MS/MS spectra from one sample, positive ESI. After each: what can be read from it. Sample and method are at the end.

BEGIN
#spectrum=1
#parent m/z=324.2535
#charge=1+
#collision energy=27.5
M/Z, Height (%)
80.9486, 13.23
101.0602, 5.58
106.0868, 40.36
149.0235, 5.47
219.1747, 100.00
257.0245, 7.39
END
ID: C19H34NO3+; most likely C19H33NO3 as [M+H]+. No structure assigned. Class: Benzene and substituted derivatives. (p = 0.84) The spectrum may be mixed. tR 1.0 min.
Ranked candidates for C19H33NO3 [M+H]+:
4-[[bis(2-hydroxyethyl)amino]methyl]-2,6-ditert-butylphenol, CC(C)(C)c1cc(CN(CCO)CCO)cc(C(C)(C)C)c1O: 0.48
2-[[bis(2-hydroxyethyl)amino]methyl]-4,6-ditert-butylphenol, CC(C)(C)c1cc(CN(CCO)CCO)c(O)c(C(C)(C)C)c1: 0.05
something else: 0.47

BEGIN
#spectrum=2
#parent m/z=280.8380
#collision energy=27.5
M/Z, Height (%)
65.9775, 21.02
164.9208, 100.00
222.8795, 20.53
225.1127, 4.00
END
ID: Reads as inorganic or metal-containing ion. (p = 0.80) The spectrum may be mixed. tR 1.1 min.

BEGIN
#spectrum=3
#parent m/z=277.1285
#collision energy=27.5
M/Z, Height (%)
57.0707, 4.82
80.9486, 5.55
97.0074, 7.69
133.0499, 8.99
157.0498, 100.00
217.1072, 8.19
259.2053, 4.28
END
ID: Likely Triethyl citrate, CCOC(=O)CC(O)(CC(=O)OCC)C(=O)OCC (C12H20O7, [M+H]+). (p = 0.86). tR 1.2 min.
Ranked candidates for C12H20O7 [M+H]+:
Triethyl citrate, CCOC(=O)CC(O)(CC(=O)OCC)C(=O)OCC: 0.86
something else: 0.14

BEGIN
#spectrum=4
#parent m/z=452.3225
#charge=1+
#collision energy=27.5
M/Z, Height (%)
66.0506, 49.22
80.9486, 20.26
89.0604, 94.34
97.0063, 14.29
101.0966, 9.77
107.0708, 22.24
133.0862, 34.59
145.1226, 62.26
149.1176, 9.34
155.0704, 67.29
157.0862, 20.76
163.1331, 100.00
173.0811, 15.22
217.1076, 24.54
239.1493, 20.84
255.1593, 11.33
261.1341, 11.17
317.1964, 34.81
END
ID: Likely Bis[2-(2-butoxyethoxy)ethyl] hexandioate, CCCCOCCOCCOC(=O)CCCCC(=O)OCCOCCOCCCC (C22H42O8, [M+NH4]+). (p = 0.70). tR 1.1 min.
Ranked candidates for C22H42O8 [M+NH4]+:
Bis[2-(2-butoxyethoxy)ethyl] hexandioate, CCCCOCCOCCOC(=O)CCCCC(=O)OCCOCCOCCCC: 0.70
something else: 0.30

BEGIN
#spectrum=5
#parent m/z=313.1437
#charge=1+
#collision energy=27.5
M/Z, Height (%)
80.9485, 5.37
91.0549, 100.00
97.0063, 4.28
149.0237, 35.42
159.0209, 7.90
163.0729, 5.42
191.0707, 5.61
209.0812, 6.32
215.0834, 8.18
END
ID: Likely Benzyl butyl phthalate, CCCCOC(=O)c1ccccc1C(=O)OCc1ccccc1 or a close isomer (C19H20O4, [M+H]+). Class: Benzene and substituted derivatives. (p = 0.82). tR 1.0 min.
Ranked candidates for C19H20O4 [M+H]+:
Benzyl butyl phthalate, CCCCOC(=O)c1ccccc1C(=O)OCc1ccccc1: 0.82
something else: 0.18

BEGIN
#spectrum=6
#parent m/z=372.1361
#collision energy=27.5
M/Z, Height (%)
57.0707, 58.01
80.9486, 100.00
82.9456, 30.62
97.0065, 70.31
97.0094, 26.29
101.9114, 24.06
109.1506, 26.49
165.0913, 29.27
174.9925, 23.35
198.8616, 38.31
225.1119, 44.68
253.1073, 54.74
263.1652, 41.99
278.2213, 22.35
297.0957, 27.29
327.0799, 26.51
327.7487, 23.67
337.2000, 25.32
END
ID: By mass alone: 57.0707 C4H9+. No formula scored well. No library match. The spectrum may be mixed. tR 1.2 min.

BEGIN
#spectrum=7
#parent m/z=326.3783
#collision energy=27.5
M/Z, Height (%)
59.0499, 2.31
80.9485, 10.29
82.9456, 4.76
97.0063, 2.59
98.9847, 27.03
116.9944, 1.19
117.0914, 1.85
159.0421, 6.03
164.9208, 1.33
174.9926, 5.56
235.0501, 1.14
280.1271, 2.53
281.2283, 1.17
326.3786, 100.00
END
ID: By mass alone: 117.0914 C6H13O2+, 59.0499 C3H7O+. No formula scored well. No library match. tR 1.2 min.

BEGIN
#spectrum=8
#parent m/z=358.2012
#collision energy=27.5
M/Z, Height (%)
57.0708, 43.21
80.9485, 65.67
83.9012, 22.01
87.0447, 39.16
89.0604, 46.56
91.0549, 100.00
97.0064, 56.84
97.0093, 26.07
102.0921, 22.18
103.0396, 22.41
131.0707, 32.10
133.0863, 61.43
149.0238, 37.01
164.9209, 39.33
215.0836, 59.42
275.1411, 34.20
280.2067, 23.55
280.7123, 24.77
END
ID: Tentative composition C21H28NO4+. A better scan would help confirm this. (p = 0.77). tR 1.1 min.

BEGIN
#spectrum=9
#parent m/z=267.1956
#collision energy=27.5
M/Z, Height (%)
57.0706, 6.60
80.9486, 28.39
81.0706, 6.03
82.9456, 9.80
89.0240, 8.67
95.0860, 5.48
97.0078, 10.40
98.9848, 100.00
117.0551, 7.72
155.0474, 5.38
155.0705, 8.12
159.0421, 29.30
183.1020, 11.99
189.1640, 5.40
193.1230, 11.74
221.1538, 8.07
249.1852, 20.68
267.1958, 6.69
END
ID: C16H27O3+; most likely C16H26O3 as [M+H]+. No structure assigned. Much of the strong signal is not assigned to this ion. The spectrum may be mixed. tR 1.2 min.

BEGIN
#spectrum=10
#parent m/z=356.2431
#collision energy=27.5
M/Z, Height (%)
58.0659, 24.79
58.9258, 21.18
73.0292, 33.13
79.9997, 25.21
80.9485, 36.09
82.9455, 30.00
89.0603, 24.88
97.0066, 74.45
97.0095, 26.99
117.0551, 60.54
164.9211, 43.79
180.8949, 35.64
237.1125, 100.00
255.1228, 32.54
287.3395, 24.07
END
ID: Tentative composition C19H34NO5+. A better scan would help confirm this. The spectrum may be mixed. tR 1.0 min.

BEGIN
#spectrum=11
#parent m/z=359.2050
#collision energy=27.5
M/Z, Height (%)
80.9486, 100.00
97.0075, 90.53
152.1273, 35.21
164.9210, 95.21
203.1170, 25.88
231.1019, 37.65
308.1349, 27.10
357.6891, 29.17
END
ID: Tentative composition C21H28NO4+. The selected precursor is its M+1 isotope peak. tR 1.2 min.

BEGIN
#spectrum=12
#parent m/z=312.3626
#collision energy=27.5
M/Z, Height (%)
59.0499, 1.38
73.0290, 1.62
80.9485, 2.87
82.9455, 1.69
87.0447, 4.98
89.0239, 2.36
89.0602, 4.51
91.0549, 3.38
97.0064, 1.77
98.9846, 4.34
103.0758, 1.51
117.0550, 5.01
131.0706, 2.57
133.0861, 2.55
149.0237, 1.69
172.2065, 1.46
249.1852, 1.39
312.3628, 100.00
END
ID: Tentative composition C21H46N+. The call may need more than this one scan. The spectrum may be mixed. tR 1.0 min.

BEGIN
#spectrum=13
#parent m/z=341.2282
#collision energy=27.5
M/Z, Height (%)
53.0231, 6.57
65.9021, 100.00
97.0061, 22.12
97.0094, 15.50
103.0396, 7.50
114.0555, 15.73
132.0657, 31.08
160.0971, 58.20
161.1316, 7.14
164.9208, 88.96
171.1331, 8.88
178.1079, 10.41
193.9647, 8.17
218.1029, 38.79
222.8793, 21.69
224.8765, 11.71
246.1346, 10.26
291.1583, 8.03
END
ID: Tentative composition C14H33N2O7+. Another ion of the same compound would help confirm this. Much of the strong signal is not assigned to this ion. tR 1.0 min.

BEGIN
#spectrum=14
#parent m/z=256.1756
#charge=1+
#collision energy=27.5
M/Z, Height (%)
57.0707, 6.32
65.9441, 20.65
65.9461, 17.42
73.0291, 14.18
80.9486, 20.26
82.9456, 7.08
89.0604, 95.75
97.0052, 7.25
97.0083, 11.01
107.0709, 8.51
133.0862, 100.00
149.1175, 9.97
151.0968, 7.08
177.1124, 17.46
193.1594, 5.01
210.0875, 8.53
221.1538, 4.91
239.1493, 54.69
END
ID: Losses from the precursor: NH3 to 239.1493. Likely pentaethylene glycol, OCCOCCOCCOCCOCCO (C10H22O6, [M+NH4]+). Class: Organooxygen compounds. (p = 0.86) The spectrum may be mixed. tR 1.1 min.
Ranked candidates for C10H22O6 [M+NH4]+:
pentaethylene glycol, OCCOCCOCCOCCOCCO: 0.86
something else: 0.14

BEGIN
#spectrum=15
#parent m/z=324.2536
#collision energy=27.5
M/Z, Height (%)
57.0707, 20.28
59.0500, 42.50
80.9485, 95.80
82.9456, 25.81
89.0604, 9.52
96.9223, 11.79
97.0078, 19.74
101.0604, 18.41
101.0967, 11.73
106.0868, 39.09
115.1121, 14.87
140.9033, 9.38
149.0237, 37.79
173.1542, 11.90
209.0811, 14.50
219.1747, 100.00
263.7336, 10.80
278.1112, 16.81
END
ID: [M+H]+ of C19H33NO3; best candidate, uncertain: 4-[[bis(2-hydroxyethyl)amino]methyl]-2,6-ditert-butylphenol, CC(C)(C)c1cc(CN(CCO)CCO)cc(C(C)(C)C)c1O. (p = 0.63) The spectrum may be mixed. tR 1.2 min.
Ranked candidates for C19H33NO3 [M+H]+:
4-[[bis(2-hydroxyethyl)amino]methyl]-2,6-ditert-butylphenol, CC(C)(C)c1cc(CN(CCO)CCO)cc(C(C)(C)C)c1O: 0.63
2-[[bis(2-hydroxyethyl)amino]methyl]-4,6-ditert-butylphenol, CC(C)(C)c1cc(CN(CCO)CCO)c(O)c(C(C)(C)C)c1: 0.05
something else: 0.32

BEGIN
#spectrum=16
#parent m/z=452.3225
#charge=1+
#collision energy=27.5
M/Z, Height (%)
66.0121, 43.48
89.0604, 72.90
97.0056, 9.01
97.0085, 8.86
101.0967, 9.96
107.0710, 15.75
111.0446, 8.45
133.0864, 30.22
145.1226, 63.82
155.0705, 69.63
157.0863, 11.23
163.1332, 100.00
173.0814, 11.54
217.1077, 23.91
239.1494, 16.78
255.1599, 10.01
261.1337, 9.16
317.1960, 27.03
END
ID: Likely Bis[2-(2-butoxyethoxy)ethyl] hexandioate, CCCCOCCOCCOC(=O)CCCCC(=O)OCCOCCOCCCC (C22H42O8, [M+NH4]+). (p = 0.70). tR 0.9 min.
Ranked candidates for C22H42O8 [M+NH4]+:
Bis[2-(2-butoxyethoxy)ethyl] hexandioate, CCCCOCCOCCOC(=O)CCCCC(=O)OCCOCCOCCCC: 0.70
something else: 0.30

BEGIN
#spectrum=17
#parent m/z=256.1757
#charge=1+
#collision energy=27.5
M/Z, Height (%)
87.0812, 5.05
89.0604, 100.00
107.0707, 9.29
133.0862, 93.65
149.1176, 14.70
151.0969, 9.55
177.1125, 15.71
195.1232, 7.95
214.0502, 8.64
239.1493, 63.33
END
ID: Losses from the precursor: NH3 to 239.1493. Likely pentaethylene glycol, OCCOCCOCCOCCOCCO (C10H22O6, [M+NH4]+). (p = 0.90). tR 0.9 min.
Ranked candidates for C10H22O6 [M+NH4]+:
pentaethylene glycol, OCCOCCOCCOCCOCCO: 0.90
something else: 0.10

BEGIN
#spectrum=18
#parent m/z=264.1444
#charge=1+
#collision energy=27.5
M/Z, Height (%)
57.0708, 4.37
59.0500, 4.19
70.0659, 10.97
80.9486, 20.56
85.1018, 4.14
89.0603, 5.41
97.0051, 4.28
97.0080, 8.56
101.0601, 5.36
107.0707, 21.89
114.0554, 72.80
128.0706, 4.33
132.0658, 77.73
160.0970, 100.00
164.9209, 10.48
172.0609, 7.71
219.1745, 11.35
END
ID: Tentative composition C11H22NO6+. (p = 0.86). tR 1.1 min.

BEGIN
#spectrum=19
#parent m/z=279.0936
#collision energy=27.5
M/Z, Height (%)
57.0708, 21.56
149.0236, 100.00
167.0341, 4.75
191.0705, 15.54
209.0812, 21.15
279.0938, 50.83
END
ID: Tentative composition C18H16OP+. A better scan would help confirm this. Much of the strong signal is not assigned to this ion. The spectrum may be mixed. tR 1.1 min.

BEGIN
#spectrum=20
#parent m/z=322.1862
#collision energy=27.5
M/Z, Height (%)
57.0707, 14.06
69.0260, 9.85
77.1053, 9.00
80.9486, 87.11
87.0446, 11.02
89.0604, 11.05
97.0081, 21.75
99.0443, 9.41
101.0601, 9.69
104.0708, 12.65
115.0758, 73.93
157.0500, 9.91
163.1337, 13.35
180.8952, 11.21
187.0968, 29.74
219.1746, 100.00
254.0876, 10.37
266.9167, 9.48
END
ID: Tentative composition C14H28NO7+. The call may need more than this one scan. Much of the strong signal is not assigned to this ion. The spectrum may be mixed. tR 1.1 min.

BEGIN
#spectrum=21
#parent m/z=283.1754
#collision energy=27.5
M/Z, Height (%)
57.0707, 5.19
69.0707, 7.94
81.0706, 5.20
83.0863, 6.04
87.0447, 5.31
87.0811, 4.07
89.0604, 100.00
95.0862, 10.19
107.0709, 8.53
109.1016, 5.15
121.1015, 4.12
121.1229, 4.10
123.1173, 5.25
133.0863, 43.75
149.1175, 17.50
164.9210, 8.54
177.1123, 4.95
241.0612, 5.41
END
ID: Likely Hexaethylene glycol, OCCOCCOCCOCCOCCOCCO (C12H26O7, [M+H]+). (p = 0.81). tR 0.9 min.
Ranked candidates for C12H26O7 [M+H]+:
Hexaethylene glycol, OCCOCCOCCOCCOCCOCCO: 0.81
something else: 0.19

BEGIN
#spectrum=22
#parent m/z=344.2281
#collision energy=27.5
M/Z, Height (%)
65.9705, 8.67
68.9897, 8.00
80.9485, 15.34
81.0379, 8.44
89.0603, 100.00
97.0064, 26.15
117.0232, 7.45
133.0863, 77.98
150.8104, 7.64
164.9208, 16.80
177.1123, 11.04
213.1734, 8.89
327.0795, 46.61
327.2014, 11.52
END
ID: [M+NH4]+ of C14H30O8; best candidate, uncertain: heptaethylene glycol, OCCOCCOCCOCCOCCOCCOCCO. Class: Organooxygen compounds. (p = 0.68) The spectrum may be mixed. tR 1.1 min.
Ranked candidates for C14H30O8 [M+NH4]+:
heptaethylene glycol, OCCOCCOCCOCCOCCOCCOCCO: 0.68
something else: 0.32

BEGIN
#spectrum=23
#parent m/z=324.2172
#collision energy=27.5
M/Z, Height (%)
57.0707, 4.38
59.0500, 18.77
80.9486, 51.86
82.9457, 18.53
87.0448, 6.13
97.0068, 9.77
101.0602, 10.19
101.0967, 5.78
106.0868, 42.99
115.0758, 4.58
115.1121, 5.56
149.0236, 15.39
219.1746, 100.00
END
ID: Tentative composition C18H30NO4+. (p = 0.57). tR 1.1 min.

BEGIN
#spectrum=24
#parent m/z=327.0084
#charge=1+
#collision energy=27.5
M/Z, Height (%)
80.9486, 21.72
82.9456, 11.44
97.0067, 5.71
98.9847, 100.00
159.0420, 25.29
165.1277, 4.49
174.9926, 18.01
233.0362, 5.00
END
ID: Tentative composition C9H19Cl3O4P+. The spectrum may be mixed. tR 1.2 min.

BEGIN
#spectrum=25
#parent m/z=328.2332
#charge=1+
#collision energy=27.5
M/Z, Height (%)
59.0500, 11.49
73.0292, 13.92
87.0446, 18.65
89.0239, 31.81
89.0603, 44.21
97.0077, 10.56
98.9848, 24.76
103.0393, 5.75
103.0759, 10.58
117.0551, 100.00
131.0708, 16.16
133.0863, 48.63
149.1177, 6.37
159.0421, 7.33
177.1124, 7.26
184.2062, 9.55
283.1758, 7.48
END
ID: Tentative composition C14H34NO7+. (p = 0.59) The spectrum may be mixed. tR 1.0 min.

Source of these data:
Organism or sample type: Homo sapiens
Mass spectrometer: Thermo Q Exactive Orbitrap
Material: Adipocyte spheroids
Treatment: adipogenic differentiation cocktail
Method: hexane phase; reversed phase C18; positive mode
Time: day 12
Strain: TERT-hWA
Extract: hexane phase
Project: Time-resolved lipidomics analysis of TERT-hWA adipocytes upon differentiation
